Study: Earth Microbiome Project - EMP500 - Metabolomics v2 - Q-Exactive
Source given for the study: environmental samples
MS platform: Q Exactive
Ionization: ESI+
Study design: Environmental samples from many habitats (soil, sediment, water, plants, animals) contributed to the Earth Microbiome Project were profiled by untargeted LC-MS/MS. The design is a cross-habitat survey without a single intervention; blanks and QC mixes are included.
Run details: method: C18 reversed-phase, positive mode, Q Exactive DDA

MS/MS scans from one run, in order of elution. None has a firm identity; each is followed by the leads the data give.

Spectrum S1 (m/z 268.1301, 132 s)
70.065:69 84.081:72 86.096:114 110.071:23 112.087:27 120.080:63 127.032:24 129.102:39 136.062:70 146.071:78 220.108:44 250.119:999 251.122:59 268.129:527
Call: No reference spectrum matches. No confident formula. Neutral losses: H2O to 250.119. Fragments with one fitting formula: 146.071 C8H8N3+, 136.062 C5H6N5+, 120.080 C8H10N+, 86.096 C5H12N+, 84.081 C5H10N+, 70.065 C4H8N+.

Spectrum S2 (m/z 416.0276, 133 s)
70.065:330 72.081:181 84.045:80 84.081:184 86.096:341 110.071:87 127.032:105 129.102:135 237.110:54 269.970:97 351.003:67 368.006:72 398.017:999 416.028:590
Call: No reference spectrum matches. No confident formula. Neutral losses: H2O to 398.017. Fragments with one fitting formula: 129.102 C6H13N2O+, 110.071 C5H8N3+, 86.096 C5H12N+, 84.081 C5H10N+, 84.045 C4H6NO+, 72.081 C4H10N+, 70.065 C4H8N+. Possible markers: 86.096 (leucine or isoleucine immonium), 84.081 (lysine or pipecolate immonium), 70.065 (proline immonium).

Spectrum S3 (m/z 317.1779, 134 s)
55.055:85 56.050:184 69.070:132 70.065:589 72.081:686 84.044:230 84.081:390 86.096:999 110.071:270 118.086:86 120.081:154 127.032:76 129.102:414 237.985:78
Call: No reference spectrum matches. No confident formula. Fragments with one fitting formula: 129.102 C6H13N2O+, 120.081 C8H10N+, 118.086 C5H12NO2+, 110.071 C5H8N3+, 86.096 C5H12N+, 84.081 C5H10N+, 84.044 C4H6NO+, 72.081 C4H10N+, 70.065 C4H8N+, 69.070 C5H9+, 56.050 C3H6N+, 55.055 C4H7+. Possible markers: 120.081 (phenylalanine immonium), 110.071 (histidine immonium), 86.096 (leucine or isoleucine immonium).

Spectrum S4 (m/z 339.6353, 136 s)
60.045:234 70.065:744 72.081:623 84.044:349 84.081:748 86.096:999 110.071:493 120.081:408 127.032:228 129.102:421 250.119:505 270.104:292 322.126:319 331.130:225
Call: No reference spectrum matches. No confident formula. Fragments with one fitting formula: 129.102 C6H13N2O+, 120.081 C8H10N+, 110.071 C5H8N3+, 86.096 C5H12N+, 84.081 C5H10N+, 84.044 C4H6NO+, 72.081 C4H10N+, 70.065 C4H8N+, 60.045 C2H6NO+. Possible markers: 120.081 (phenylalanine immonium), 110.071 (histidine immonium), 86.096 (leucine or isoleucine immonium).

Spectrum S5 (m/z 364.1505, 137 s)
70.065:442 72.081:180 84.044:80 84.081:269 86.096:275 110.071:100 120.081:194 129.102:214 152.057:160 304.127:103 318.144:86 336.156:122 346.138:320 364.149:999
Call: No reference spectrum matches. No confident formula. Neutral losses: CO to 336.156. Fragments with one fitting formula: 129.102 C6H13N2O+, 120.081 C8H10N+, 110.071 C5H8N3+, 86.096 C5H12N+, 84.081 C5H10N+, 84.044 C4H6NO+, 72.081 C4H10N+, 70.065 C4H8N+. Possible markers: 120.081 (phenylalanine immonium), 110.071 (histidine immonium), 86.096 (leucine or isoleucine immonium).

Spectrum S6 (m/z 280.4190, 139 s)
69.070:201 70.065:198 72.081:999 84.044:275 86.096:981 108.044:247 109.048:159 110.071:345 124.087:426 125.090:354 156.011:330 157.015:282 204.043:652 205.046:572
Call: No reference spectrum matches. No confident formula. Fragments with one fitting formula: 72.081 C4H10N+, 70.065 C4H8N+, 69.070 C5H9+. Possible markers: 70.065 (proline immonium).

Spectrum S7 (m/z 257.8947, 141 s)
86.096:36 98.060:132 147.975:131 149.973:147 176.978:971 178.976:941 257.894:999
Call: Likely inorganic or metal-containing ion.

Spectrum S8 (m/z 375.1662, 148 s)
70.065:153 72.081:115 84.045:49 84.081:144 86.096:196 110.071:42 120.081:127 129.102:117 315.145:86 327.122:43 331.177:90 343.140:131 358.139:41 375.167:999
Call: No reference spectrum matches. Tentative formulas, best first: C18H23N4O5+ (86% of fragment height). If right, neutral C18H22N4O5, [M+H]+. If C18H23N4O5+: peaks explained: 358.139 C18H20N3O5+, 343.140 C17H19N4O4+, 331.177 C17H23N4O3+, 315.145 C16H19N4O3+, 129.102 C6H13N2O+, 120.081 C8H10N+, 110.071 C5H8N3+, 86.096 C5H12N+, 84.081 C5H10N+, 84.045 C4H6NO+, 72.081 C4H10N+, 70.065 C4H8N+. Neutral losses: NH3 to 358.139, CH4O to 343.140, CO2 to 331.177, C2H4O2 to 315.145.

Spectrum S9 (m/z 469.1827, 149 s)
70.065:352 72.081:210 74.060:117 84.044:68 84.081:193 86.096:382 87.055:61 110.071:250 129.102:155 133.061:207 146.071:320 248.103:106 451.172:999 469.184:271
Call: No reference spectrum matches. Tentative formulas, best first: C22H25N6O6+ (97% of fragment height). Neutral losses: H2O to 451.172. Fragments with one fitting formula: 146.071 C8H8N3+, 129.102 C6H13N2O+, 110.071 C5H8N3+, 87.055 C3H7N2O+, 86.096 C5H12N+, 84.081 C5H10N+, 84.044 C4H6NO+, 74.060 C3H8NO+, 72.081 C4H10N+, 70.065 C4H8N+. Possible markers: 110.071 (histidine immonium), 86.096 (leucine or isoleucine immonium), 84.081 (lysine or pipecolate immonium).

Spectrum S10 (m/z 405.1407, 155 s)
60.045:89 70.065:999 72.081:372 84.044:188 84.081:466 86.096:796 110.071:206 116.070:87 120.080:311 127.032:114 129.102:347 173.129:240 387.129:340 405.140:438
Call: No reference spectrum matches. Tentative formulas, best first: C18H21N4O7+ (90% of fragment height). Fragments with one fitting formula: 173.129 C8H17N2O2+, 129.102 C6H13N2O+, 120.080 C8H10N+, 116.070 C5H10NO2+, 110.071 C5H8N3+, 86.096 C5H12N+, 84.081 C5H10N+, 84.044 C4H6NO+, 72.081 C4H10N+, 70.065 C4H8N+, 60.045 C2H6NO+. Possible markers: 120.080 (phenylalanine immonium), 110.071 (histidine immonium), 86.096 (leucine or isoleucine immonium).

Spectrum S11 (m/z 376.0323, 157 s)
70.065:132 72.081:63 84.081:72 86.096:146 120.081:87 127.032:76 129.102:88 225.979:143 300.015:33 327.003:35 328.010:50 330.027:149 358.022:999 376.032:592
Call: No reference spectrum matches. No confident formula. Neutral losses: H2O to 358.022, CH2O2 to 330.027. Fragments with one fitting formula: 129.102 C6H13N2O+, 120.081 C8H10N+, 86.096 C5H12N+, 84.081 C5H10N+, 72.081 C4H10N+, 70.065 C4H8N+.

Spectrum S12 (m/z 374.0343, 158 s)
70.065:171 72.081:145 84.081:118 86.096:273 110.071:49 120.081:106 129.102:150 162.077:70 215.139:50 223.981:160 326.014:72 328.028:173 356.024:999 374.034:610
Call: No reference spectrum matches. Tentative formulas, best first: C13H17BrN3O5+ (84% of fragment height). If right, neutral C13H16BrN3O5, [M+H]+. If C13H17BrN3O5+: fragments: 356.024 C13H15BrN3O4+, 328.028 C12H15BrN3O3+, 326.014 C12H13BrN3O3+, 223.981 C8H7BrN3+, 129.102 C6H13N2O+, 120.081 C8H10N+, 110.071 C5H8N3+, 86.096 C5H12N+, 84.081 C5H10N+, 72.081 C4H10N+, 70.065 C4H8N+. Neutral losses: H2O to 356.024, CH2O2 to 328.028.

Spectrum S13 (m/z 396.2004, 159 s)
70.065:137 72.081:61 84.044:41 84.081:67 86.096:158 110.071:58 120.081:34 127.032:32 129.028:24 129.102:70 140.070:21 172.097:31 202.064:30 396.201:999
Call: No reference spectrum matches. No confident formula. Fragments with one fitting formula: 172.097 C8H14NO3+, 140.070 C7H10NO2+, 129.102 C6H13N2O+, 120.081 C8H10N+, 110.071 C5H8N3+, 86.096 C5H12N+, 84.081 C5H10N+, 84.044 C4H6NO+, 72.081 C4H10N+, 70.065 C4H8N+. Possible markers: 120.081 (phenylalanine immonium), 110.071 (histidine immonium), 84.081 (lysine or pipecolate immonium).

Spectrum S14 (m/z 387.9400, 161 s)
60.056:814 70.065:407[C4H8N+] 72.081:147[C4H10N+] 84.045:60[C4H6NO+] 84.081:190[C5H10N+] 86.096:317 110.071:106[C5H8N3+] 120.081:124[C8H10N+] 129.102:208 249.973:76 308.015:57 309.022:138[C11H12BrN5O+•] 328.891:999[C10H7Br2N2O+] 387.941:83[C11H12Br2N5O+ precursor]
Call: C11H12Br2N5O+; most likely C11H11Br2N5O as [M+H]+. No structure assigned. Likely class: Carboxylic acids and derivatives. A better scan would help confirm this.
Candidates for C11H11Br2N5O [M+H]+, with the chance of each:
NC1=NC2C(=CCCNC(=O)c3cc(Br)c(Br)n32)N1, p=0.20
Dibromophakellin - CASMI2016 Category 1 - Challenge 6, NC1=NC2n3c(cc(Br)c3Br)C(=O)N3CCCC23N1, p=0.19
Oroidin - CASMI2016 Category 1 - Challenge 7, Nc1nc(C=CCNC(=O)c2cc(Br)c(Br)[nH]2)c[nH]1, p=0.05
something else, p=0.56

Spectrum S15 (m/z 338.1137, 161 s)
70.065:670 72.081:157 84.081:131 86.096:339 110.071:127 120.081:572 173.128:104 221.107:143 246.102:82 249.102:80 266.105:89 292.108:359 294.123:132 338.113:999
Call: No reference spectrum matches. Tentative formulas, best first: C18H16N3O4+ (89% of fragment height). If right, neutral C18H15N3O4, [M+H]+. If C18H16N3O4+: assigned ions: 294.123 C17H16N3O2+, 292.108 C17H14N3O2+, 249.102 C16H13N2O+, 246.102 C16H12N3+, 221.107 C15H13N2+, 120.081 C8H10N+, 110.071 C5H8N3+, 70.065 C4H8N+. Neutral losses: CO2 to 294.123, CH2O2 to 292.108.

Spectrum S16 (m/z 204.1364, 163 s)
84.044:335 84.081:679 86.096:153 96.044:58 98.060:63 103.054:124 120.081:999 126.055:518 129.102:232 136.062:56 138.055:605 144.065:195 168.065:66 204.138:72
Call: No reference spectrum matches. No confident formula. Fragments with one fitting formula: 120.081 C8H10N+, 103.054 C8H7+, 98.060 C5H8NO+, 96.044 C5H6NO+, 86.096 C5H12N+, 84.081 C5H10N+, 84.044 C4H6NO+. Possible markers: 120.081 (phenylalanine immonium), 86.096 (leucine or isoleucine immonium), 84.081 (lysine or pipecolate immonium).

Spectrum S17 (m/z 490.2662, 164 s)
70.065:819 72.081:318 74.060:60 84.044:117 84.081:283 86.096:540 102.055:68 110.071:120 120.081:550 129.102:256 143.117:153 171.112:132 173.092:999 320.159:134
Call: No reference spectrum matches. No confident formula. Fragments with one fitting formula: 173.092 C7H13N2O3+, 171.112 C8H15N2O2+, 143.117 C7H15N2O+, 129.102 C6H13N2O+, 120.081 C8H10N+, 110.071 C5H8N3+, 102.055 C4H8NO2+, 86.096 C5H12N+, 84.081 C5H10N+, 84.044 C4H6NO+, 74.060 C3H8NO+, 72.081 C4H10N+, 70.065 C4H8N+. Possible markers: 120.081 (phenylalanine immonium), 86.096 (leucine or isoleucine immonium), 84.081 (lysine or pipecolate immonium).

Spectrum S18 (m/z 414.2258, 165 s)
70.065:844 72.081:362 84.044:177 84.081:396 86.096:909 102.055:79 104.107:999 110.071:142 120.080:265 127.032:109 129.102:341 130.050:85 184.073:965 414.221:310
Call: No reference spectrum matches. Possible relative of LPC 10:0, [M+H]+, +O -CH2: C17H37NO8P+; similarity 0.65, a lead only. No confident formula. Fragments with one fitting formula: 130.050 C5H8NO3+, 129.102 C6H13N2O+, 120.080 C8H10N+, 110.071 C5H8N3+, 104.107 C5H14NO+, 102.055 C4H8NO2+, 86.096 C5H12N+, 84.081 C5H10N+, 84.044 C4H6NO+, 72.081 C4H10N+, 70.065 C4H8N+. Possible markers: 120.080 (phenylalanine immonium), 104.107 (choline), 84.081 (lysine or pipecolate immonium).

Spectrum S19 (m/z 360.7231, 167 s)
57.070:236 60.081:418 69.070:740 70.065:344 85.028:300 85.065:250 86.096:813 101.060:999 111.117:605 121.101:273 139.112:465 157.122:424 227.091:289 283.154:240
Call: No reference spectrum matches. No confident formula. Fragments with one fitting formula: 157.122 C9H17O2+, 139.112 C9H15O+, 121.101 C9H13+, 111.117 C8H15+, 101.060 C5H9O2+, 86.096 C5H12N+, 85.065 C5H9O+, 85.028 C4H5O2+, 70.065 C4H8N+, 69.070 C5H9+, 60.081 C3H10N+, 57.070 C4H9+. Possible markers: 86.096 (leucine or isoleucine immonium), 85.028 (the acylcarnitine marker), 70.065 (proline immonium).

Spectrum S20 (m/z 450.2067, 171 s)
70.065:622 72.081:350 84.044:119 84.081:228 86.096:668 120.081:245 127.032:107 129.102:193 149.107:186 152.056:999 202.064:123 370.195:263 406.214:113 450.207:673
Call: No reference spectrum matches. No confident formula. Fragments with one fitting formula: 149.107 C9H13N2+, 129.102 C6H13N2O+, 120.081 C8H10N+, 86.096 C5H12N+, 84.081 C5H10N+, 84.044 C4H6NO+, 72.081 C4H10N+, 70.065 C4H8N+. Possible markers: 120.081 (phenylalanine immonium), 84.081 (lysine or pipecolate immonium), 70.065 (proline immonium).

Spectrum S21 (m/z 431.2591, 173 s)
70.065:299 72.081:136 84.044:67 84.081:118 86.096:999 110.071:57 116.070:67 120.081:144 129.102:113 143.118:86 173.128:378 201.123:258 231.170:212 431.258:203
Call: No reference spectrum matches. No confident formula. Fragments with one fitting formula: 173.128 C8H17N2O2+, 143.118 C7H15N2O+, 129.102 C6H13N2O+, 120.081 C8H10N+, 116.070 C5H10NO2+, 110.071 C5H8N3+, 86.096 C5H12N+, 84.081 C5H10N+, 84.044 C4H6NO+, 72.081 C4H10N+, 70.065 C4H8N+. Possible markers: 70.065 (proline immonium).

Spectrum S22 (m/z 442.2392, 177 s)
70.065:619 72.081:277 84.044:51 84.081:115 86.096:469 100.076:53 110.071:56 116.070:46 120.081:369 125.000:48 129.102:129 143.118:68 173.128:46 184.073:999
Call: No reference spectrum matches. No confident formula. Fragments with one fitting formula: 143.118 C7H15N2O+, 129.102 C6H13N2O+, 120.081 C8H10N+, 110.071 C5H8N3+, 100.076 C5H10NO+, 86.096 C5H12N+, 84.081 C5H10N+, 84.044 C4H6NO+, 72.081 C4H10N+, 70.065 C4H8N+. Possible markers: 120.081 (phenylalanine immonium), 70.065 (proline immonium).

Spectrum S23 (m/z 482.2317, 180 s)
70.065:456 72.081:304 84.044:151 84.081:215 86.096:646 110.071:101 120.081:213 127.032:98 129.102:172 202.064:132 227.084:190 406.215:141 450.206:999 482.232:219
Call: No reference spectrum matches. Tentative formulas, best first: C23H36N3O6S+ (100% of fragment height). Neutral losses: CH4O to 450.206. Fragments with one fitting formula: 129.102 C6H13N2O+, 120.081 C8H10N+, 110.071 C5H8N3+, 86.096 C5H12N+, 84.081 C5H10N+, 84.044 C4H6NO+, 72.081 C4H10N+, 70.065 C4H8N+. Possible markers: 120.081 (phenylalanine immonium), 84.081 (lysine or pipecolate immonium), 84.044 (glutamate or glutamine fragment).

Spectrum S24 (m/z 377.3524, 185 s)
69.070:185[C5H9+] 70.065:659[C4H8N+] 72.081:999[C4H10N+] 84.081:617[C5H10N+] 86.096:610[C5H12N+] 98.096:180[C6H12N+] 110.071:133 120.080:307[C8H10N+] 127.032:233 129.102:198[C6H13N2O+] 140.143:206[C9H18N+] 243.088:166 306.279:222[C20H36NO+] 377.352:988[C24H45N2O+ precursor]
Call: C24H45N2O+; most likely C24H44N2O as [M+H]+. No structure assigned. A better scan would help confirm this.

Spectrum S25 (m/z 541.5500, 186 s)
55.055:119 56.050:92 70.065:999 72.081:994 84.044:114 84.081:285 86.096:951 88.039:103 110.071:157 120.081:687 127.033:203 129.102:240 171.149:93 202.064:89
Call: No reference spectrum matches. No confident formula. Fragments with one fitting formula: 171.149 C9H19N2O+, 120.081 C8H10N+, 110.071 C5H8N3+, 88.039 C3H6NO2+, 86.096 C5H12N+, 84.081 C5H10N+, 84.044 C4H6NO+, 72.081 C4H10N+, 70.065 C4H8N+, 56.050 C3H6N+, 55.055 C4H7+. Possible markers: 120.081 (phenylalanine immonium), 110.071 (histidine immonium), 86.096 (leucine or isoleucine immonium).

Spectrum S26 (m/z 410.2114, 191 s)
70.065:93[C4H8N+] 72.081:46[C4H10N+] 84.081:44[C5H10N+] 86.096:105[C5H12N+] 120.081:58[C8H10N+] 127.032:107[C5H7N2S+] 128.040:95 129.048:48[C5H9N2S+] 141.048:110[C6H9N2S+] 147.091:102[C9H11N2+] 180.071:88[C9H12N2S+•] 202.064:95 366.221:96[C19H32N3O2S+] 410.210:999[C20H32N3O4S+ precursor]
Call: Tentative composition C20H32N3O4S+. A better scan would help confirm this.
Candidates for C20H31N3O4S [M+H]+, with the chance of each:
Ile-Met-Phe, CCC(C)C(N)C(=O)NC(CCSC)C(=O)NC(Cc1ccccc1)C(=O)O, p=0.07
Leu-Met-Phe, CSCCC(NC(=O)C(N)CC(C)C)C(=O)NC(Cc1ccccc1)C(=O)O, p=0.04
something else, p=0.89

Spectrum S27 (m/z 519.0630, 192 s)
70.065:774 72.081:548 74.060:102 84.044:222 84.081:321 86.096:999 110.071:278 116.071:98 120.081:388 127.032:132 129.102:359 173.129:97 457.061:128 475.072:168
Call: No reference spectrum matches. Tentative formulas, best first: C12H21N6O13P2+ (93% of fragment height). Fragments with one fitting formula: 173.129 C8H17N2O2+, 129.102 C6H13N2O+, 120.081 C8H10N+, 116.071 C5H10NO2+, 110.071 C5H8N3+, 86.096 C5H12N+, 84.081 C5H10N+, 84.044 C4H6NO+, 74.060 C3H8NO+, 72.081 C4H10N+, 70.065 C4H8N+. Possible markers: 120.081 (phenylalanine immonium), 110.071 (histidine immonium), 84.081 (lysine or pipecolate immonium).

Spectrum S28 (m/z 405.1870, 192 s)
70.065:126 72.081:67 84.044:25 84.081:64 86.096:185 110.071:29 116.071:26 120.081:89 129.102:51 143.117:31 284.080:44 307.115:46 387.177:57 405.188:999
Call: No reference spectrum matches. Tentative formulas, best first: C18H25N6O5+ (89% of fragment height). Neutral losses: H2O to 387.177. Fragments with one fitting formula: 143.117 C7H15N2O+, 129.102 C6H13N2O+, 120.081 C8H10N+, 116.071 C5H10NO2+, 110.071 C5H8N3+, 86.096 C5H12N+, 84.081 C5H10N+, 84.044 C4H6NO+, 72.081 C4H10N+, 70.065 C4H8N+. Possible markers: 120.081 (phenylalanine immonium), 110.071 (histidine immonium), 86.096 (leucine or isoleucine immonium).

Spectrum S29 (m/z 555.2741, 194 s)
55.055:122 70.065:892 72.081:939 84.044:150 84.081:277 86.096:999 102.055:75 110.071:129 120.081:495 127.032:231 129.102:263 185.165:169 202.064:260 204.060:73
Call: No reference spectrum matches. No confident formula. Fragments with one fitting formula: 129.102 C6H13N2O+, 120.081 C8H10N+, 110.071 C5H8N3+, 102.055 C4H8NO2+, 86.096 C5H12N+, 84.081 C5H10N+, 84.044 C4H6NO+, 72.081 C4H10N+, 70.065 C4H8N+, 55.055 C4H7+. Possible markers: 120.081 (phenylalanine immonium), 84.081 (lysine or pipecolate immonium), 84.044 (glutamate or glutamine fragment).
